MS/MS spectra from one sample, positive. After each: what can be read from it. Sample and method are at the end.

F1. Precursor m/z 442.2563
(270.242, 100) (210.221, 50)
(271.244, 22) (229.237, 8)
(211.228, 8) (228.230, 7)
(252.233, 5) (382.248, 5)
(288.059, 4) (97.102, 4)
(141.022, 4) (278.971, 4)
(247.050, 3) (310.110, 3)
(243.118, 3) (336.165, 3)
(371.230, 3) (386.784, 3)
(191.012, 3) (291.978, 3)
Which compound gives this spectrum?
Tentative formulas, best first: C19H41NO8P+, score 0.37. Elutes at 6.6 min.

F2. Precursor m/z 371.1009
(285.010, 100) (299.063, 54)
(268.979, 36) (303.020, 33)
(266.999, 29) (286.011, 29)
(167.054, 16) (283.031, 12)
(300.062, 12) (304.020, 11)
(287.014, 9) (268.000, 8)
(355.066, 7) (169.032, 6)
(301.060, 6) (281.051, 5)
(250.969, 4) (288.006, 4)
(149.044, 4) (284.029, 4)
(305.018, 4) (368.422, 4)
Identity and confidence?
Likely siloxane background ion. Elutes at 9.6 min.

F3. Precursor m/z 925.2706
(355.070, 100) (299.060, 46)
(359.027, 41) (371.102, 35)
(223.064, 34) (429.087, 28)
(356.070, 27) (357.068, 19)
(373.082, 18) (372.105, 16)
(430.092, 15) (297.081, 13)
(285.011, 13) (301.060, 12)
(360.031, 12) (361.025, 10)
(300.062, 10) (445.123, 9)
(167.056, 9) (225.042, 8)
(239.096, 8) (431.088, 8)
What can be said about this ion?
Likely siloxane background ion. Elutes at 9.8 min.

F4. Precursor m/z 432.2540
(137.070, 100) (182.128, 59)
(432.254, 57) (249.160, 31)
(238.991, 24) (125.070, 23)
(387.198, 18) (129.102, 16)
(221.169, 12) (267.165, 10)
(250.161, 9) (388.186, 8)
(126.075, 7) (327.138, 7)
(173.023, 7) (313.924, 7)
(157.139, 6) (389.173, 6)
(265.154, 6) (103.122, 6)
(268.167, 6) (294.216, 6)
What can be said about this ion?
By mass alone: 129.102 C6H13N2O+, 103.122 C5H15N2+. Elutes at 4.4 min.

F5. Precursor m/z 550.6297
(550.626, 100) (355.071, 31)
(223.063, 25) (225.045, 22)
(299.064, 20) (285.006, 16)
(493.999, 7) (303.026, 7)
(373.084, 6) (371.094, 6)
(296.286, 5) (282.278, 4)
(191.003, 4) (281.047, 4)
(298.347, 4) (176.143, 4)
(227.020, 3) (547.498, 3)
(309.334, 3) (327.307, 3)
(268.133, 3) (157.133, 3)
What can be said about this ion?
Likely siloxane background ion. A better scan would help confirm this. Elutes at 9.6 min.

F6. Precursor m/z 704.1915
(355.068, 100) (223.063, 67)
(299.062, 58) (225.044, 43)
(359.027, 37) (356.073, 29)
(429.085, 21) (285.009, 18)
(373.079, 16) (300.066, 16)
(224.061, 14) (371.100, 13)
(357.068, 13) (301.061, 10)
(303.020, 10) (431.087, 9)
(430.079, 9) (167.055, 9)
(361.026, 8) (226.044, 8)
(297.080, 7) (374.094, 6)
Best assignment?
Likely siloxane background ion. Elutes at 9.8 min.

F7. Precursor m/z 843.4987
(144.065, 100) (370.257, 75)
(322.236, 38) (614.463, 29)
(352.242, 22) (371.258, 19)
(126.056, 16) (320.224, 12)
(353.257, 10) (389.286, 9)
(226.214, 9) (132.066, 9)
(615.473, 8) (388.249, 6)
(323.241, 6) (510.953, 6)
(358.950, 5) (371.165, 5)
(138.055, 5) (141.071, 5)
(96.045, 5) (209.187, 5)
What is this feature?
By mass alone: 144.065 C6H10NO3+, 138.055 C7H8NO2+. Elutes at 7.6 min.

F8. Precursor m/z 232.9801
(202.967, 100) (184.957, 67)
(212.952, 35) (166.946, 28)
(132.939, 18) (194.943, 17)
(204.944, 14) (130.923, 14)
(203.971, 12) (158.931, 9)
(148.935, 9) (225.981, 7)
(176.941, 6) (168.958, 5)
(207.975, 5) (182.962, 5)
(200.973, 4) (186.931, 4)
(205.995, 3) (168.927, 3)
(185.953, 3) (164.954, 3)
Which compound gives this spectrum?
Likely inorganic or metal-containing ion. Elutes at 3.9 min.

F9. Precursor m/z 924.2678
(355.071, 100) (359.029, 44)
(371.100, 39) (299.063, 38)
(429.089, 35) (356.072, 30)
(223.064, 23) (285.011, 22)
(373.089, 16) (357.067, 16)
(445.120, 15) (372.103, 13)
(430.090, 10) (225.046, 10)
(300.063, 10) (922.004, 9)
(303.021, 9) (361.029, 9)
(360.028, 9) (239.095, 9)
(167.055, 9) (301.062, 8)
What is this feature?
Likely siloxane background ion. Elutes at 9.8 min.

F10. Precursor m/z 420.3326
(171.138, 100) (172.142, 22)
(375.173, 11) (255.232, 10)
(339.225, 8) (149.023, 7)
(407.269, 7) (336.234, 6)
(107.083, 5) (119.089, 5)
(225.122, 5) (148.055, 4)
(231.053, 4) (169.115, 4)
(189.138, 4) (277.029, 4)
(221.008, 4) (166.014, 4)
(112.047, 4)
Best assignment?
By mass alone: 171.138 C10H19O2+. Tentative formulas, best first: C22H46NO6+, score 0.17. Elutes at 9.6 min.

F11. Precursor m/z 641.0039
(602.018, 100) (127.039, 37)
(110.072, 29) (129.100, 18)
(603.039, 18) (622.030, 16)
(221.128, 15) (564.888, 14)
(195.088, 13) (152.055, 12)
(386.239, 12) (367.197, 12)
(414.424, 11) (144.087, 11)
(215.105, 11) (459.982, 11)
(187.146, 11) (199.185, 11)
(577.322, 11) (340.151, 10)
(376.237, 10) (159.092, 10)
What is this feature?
By mass alone: 159.092 C10H11N2+, 127.039 C6H7O3+. Elutes at 4.1 min.

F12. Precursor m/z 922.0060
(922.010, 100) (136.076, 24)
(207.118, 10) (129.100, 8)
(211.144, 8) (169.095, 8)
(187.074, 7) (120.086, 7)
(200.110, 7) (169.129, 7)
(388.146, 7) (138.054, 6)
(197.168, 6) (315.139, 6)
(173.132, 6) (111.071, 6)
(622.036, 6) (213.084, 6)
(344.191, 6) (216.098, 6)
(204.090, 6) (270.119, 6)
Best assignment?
By mass alone: 173.132 C13H17+. Elutes at 5.3 min.

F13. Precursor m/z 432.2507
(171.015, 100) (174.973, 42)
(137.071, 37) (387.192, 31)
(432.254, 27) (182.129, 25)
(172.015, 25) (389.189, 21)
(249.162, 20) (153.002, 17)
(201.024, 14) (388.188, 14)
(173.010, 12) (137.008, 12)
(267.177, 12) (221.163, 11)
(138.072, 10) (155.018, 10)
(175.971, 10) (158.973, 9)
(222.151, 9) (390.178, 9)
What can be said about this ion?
Neutral losses: C2H7N to 387.192. Elutes at 8.3 min.

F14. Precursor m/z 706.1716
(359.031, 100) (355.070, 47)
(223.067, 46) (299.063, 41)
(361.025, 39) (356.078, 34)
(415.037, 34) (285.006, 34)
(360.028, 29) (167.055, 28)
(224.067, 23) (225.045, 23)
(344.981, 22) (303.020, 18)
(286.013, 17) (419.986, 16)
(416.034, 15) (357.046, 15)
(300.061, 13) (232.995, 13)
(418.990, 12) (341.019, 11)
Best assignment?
Likely siloxane background ion. Elutes at 9.4 min.

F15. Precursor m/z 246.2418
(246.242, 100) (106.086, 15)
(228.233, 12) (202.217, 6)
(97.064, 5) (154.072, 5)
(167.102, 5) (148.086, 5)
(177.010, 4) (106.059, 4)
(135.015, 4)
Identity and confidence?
Tentative composition C14H32NO2+. Elutes at 5.5 min.

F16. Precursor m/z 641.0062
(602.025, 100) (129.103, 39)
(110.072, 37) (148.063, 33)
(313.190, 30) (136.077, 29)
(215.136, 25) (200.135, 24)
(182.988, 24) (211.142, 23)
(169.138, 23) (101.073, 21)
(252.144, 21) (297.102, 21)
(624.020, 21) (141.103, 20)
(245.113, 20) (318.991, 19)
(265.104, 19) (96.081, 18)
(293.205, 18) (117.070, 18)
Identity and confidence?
By mass alone: 117.070 C9H9+. Elutes at 4.7 min.

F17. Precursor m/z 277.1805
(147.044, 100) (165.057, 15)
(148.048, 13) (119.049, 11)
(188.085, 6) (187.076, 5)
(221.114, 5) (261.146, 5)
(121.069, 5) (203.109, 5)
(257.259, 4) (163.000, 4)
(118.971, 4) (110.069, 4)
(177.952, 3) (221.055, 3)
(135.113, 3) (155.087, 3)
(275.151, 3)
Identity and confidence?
C17H25O3+; most likely C17H24O3 as [M+H]+. No structure assigned. A better scan would help confirm this. Elutes at 8.1 min.
Peak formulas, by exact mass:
m/z 119.049 C8H7O+
m/z 147.044 C9H7O2+

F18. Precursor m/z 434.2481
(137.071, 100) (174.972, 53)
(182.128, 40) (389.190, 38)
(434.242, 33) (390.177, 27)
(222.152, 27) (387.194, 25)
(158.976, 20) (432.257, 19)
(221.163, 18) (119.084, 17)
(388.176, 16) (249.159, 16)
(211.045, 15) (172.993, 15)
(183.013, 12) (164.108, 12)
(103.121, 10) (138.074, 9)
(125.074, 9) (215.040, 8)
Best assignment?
Neutral losses: C2H7N to 389.190. Elutes at 9.6 min.

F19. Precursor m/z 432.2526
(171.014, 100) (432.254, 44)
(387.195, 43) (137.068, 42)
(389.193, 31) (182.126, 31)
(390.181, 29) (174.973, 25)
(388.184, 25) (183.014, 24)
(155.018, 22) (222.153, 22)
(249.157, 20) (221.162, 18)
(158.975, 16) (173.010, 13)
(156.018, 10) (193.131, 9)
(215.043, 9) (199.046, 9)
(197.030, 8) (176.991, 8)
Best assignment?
Neutral losses: C2H7N to 387.195. Elutes at 8.9 min.

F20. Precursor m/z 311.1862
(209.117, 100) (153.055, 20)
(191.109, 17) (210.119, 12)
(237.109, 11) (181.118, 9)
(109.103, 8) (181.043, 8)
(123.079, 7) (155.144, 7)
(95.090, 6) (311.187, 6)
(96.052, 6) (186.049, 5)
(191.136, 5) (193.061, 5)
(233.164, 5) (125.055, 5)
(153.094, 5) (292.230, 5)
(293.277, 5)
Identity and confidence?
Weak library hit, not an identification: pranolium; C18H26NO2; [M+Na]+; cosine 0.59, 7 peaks. Elutes at 7.4 min.

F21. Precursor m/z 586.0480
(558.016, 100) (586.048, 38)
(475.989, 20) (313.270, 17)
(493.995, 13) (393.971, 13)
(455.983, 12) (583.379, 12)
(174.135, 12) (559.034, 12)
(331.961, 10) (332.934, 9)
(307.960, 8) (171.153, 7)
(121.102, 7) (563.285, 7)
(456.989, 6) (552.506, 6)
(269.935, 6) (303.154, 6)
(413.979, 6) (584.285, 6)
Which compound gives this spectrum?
Neutral losses: HCN to 559.034, C2H4 to 558.016. Elutes at 9.6 min.

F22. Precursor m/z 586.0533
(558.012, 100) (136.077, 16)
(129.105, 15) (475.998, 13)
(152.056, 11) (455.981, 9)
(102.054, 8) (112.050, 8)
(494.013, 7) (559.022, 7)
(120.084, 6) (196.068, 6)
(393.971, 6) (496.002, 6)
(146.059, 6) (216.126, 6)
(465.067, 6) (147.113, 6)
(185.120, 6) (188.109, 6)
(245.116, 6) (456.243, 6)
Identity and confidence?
By mass alone: 112.050 C4H6N3O+. Elutes at 4.5 min.

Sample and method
Instrument: maXis
Run type: blank
Title: C.acnes and S.aureus BHI coculture
